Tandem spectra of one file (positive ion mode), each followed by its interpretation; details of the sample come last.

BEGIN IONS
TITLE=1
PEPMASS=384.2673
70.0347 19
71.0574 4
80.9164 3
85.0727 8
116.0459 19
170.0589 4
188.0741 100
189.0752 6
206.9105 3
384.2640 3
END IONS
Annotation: Ion formula probably C23H34N3O2+. Much of the strong signal is not assigned to this ion. It comes off at 347 s.

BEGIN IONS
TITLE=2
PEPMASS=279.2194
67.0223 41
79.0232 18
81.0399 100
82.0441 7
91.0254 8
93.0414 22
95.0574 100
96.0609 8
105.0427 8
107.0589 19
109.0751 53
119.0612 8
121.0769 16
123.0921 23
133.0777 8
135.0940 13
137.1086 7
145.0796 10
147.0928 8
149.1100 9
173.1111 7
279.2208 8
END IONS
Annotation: No confident match or formula. It comes off at 379 s.

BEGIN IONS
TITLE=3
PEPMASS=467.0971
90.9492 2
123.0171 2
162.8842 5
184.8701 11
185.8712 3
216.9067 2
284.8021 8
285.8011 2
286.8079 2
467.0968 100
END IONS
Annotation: Reads as inorganic or metal-containing ion. A better scan would help confirm this. It comes off at 534 s.

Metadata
Source: Cyanobacteria
MS platform: maXis
Study design: Cyanobacteria crude extracts and solid-phase extraction (SPE) fractions were analysed by LC-MS/MS for molecular networking. The runs include extracts, fractions, pooled QC and methanol blanks, with no designed comparison between conditions.
Method: C18 reversed phase, ESI, maXis Q-TOF
Title: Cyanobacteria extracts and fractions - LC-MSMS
